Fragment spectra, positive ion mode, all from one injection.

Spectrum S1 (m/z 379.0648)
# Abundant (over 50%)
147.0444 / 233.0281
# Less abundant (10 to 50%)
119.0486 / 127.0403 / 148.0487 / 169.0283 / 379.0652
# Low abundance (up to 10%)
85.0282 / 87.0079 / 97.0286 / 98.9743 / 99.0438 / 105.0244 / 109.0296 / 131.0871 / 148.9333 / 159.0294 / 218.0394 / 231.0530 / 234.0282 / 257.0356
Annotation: Tentatively Coumaroyl + C6H9O8, O=C(C=Cc1ccc(O)cc1)OC(C(=O)O)C(O)C(O)C(O)C(=O)O (C15H16O10, [M+Na]+). RT = 2.1 min.
Fragment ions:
- m/z 85.0282 C4H5O2+
- m/z 87.0079 C3H3O3+
- m/z 97.0286 C5H5O2+
- m/z 99.0438 C5H7O2+
- m/z 109.0296 C6H5O2+
- m/z 119.0486 C8H7O+
- m/z 127.0403 C6H7O3+
- m/z 131.0871 C10H11+
- m/z 147.0444 C9H7O2+
- m/z 159.0294 C6H7O5+
- m/z 233.0281 C6H10NaO8+ (loss of C9H6O2)
- m/z 379.0652 C15H16NaO10+ precursor
Chance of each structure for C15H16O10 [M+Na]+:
- Coumaroyl + C6H9O8, O=C(C=Cc1ccc(O)cc1)OC(C(=O)O)C(O)C(O)C(O)C(=O)O: 0.63
- other: 0.37

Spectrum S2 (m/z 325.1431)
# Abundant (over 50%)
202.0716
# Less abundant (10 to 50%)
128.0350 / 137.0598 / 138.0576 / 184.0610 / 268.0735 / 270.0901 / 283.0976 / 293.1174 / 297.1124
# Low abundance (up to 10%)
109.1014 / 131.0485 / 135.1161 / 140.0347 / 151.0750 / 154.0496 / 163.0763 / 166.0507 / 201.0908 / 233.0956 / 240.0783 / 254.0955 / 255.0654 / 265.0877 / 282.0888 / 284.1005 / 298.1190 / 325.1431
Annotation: Best ion formula, uncertain: C20H21O4+. This ion alone may not settle the call. RT = 2.2 min.
Fragment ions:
- m/z 109.1014 C8H13+
- m/z 137.0598 C8H9O2+ (loss of C12H12O2)
- m/z 151.0750 C9H11O2+ (loss of C11H10O2)
- m/z 163.0763 C10H11O2+ (loss of C10H10O2)
- m/z 201.0908 C13H13O2+ (loss of C7H8O2)
- m/z 233.0956 C17H13O+ (loss of C3H8O3)
- m/z 255.0654 C15H11O4+ (loss of C5H10)
- m/z 265.0877 C17H13O3+ (loss of C3H8O)
- m/z 268.0735 C16H12O4+•
- m/z 270.0901 C16H14O4+•
- m/z 283.0976 C17H15O4+ (loss of C3H6)
- m/z 293.1174 C19H17O3+ (loss of CH4O)
- m/z 297.1124 C18H17O4+ (loss of C2H4)
- m/z 325.1431 C20H21O4+ precursor

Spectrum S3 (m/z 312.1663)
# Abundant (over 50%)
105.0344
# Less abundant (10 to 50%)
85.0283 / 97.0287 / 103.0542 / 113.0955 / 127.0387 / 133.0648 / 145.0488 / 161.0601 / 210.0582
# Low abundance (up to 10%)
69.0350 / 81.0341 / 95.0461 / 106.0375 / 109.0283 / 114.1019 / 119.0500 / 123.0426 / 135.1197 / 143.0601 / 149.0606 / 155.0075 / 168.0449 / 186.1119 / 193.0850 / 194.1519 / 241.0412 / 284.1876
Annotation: Small ions: 114.1019 C5H12N3+, 103.0542 C8H7+, 85.0283 C4H5O2+, 69.0350 C4H5O+. Formula: undetermined. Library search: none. RT = 2.3 min

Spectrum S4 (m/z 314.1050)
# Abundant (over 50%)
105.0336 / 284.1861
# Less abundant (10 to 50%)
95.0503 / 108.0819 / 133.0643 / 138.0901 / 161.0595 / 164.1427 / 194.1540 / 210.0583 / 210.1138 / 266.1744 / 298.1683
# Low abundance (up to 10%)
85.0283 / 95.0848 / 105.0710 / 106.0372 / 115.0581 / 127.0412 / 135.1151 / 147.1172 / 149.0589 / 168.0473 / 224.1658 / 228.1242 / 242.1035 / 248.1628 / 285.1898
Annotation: Small ions: 108.0819 C7H10N+, 95.0503 C6H7O+, 85.0283 C4H5O2+. Formula: undetermined. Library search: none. RT = 2.4 min

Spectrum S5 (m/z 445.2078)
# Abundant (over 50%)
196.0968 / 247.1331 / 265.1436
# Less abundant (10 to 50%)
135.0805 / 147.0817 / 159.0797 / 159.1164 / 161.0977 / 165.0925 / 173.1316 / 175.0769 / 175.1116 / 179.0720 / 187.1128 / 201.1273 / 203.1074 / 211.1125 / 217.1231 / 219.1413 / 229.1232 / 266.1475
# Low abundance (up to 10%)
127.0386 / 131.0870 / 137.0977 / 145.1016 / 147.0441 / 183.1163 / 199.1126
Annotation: Tentatively dihydrophaseic acid 4-O-glucoside, CC(C=CC1(O)C2(C)COC1(C)CC(OC1OC(CO)C(O)C(O)C1O)C2)=CC(=O)O or a related isomer (C21H32O10, [M+H]+). RT = 2.0 min.
Fragment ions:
- m/z 127.0386 C6H7O3+
- m/z 131.0870 C10H11+
- m/z 135.0805 C9H11O+
- m/z 137.0977 C9H13O+
- m/z 145.1016 C11H13+
- m/z 147.0441 C9H7O2+
- m/z 147.0817 C10H11O+
- m/z 159.1164 C12H15+
- m/z 161.0977 C11H13O+
- m/z 165.0925 C10H13O2+
- m/z 175.0769 C11H11O2+
- m/z 175.1116 C12H15O+
- m/z 179.0720 C10H11O3+
- m/z 183.1163 C14H15+
- m/z 187.1128 C13H15O+
- m/z 199.1126 C14H15O+
- m/z 201.1273 C14H17O+
- m/z 203.1074 C13H15O2+
- m/z 211.1125 C15H15O+
- m/z 217.1231 C14H17O2+
- m/z 229.1232 C15H17O2+
- m/z 247.1331 C15H19O3+ (loss of C6H14O7)
- m/z 265.1436 C15H21O4+ (loss of C6H12O6)
Chance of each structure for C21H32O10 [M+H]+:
- dihydrophaseic acid 4-O-glucoside, CC(C=CC1(O)C2(C)COC1(C)CC(OC1OC(CO)C(O)C(O)C1O)C2)=CC(=O)O: 0.57
- CC1C2(OC3OC(CO)C(O)C(O)C3O)CC34CC(=O)OC3(CC(O)C4C)C1(C)CO2: 0.10
- other: 0.33

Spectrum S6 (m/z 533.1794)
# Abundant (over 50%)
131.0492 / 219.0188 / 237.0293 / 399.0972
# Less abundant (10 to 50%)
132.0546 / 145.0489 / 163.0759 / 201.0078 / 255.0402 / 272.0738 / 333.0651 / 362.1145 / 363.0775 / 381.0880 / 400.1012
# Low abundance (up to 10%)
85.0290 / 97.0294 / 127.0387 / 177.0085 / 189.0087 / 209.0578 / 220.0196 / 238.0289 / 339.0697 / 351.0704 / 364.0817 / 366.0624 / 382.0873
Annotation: Small ions: 97.0294 C5H5O2+, 85.0290 C4H5O2+. Formula: undetermined. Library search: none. RT = 2.2 min

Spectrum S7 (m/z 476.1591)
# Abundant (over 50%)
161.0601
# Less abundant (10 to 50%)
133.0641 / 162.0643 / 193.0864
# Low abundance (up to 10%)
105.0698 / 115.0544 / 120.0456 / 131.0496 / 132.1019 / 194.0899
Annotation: Best ion formula, uncertain: C20H30NO10S+. RT = 2.3 min.
Fragment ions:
- m/z 105.0698 C8H9+
- m/z 161.0601 C10H9O2+
- m/z 193.0864 C11H13O3+

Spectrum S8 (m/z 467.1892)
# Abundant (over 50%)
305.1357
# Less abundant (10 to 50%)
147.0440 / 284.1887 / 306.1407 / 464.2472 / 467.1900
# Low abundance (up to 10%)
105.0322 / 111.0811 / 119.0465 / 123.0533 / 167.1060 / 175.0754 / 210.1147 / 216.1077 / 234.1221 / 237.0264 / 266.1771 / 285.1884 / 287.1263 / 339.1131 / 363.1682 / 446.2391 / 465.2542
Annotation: C21H32NaO10+; most likely C21H32O10 as [M+Na]+. No structure assigned. This scan alone may not settle the call. RT = 2.1 min.
Fragment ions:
- m/z 111.0811 C7H11O+
- m/z 119.0465 C6H8NaO+
- m/z 147.0440 C9H7O2+
- m/z 287.1263 C15H20NaO4+ (loss of C6H12O6)
- m/z 305.1357 C15H22NaO5+ (loss of C6H10O5)
- m/z 467.1900 C21H32NaO10+ precursor

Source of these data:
Source given for the study: food metagenome
MS platform: maXis
Study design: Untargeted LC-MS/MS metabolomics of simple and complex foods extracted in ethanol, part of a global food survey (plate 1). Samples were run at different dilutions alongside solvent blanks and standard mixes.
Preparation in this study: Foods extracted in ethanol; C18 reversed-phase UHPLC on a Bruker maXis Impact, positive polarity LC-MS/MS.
Dose: 1x dilution
Material: food
Method: C18 RP-UHPLC, positive mode, maXis Impact
Extract: ethanol
Title: FOOD Project - Plate 1
Accession: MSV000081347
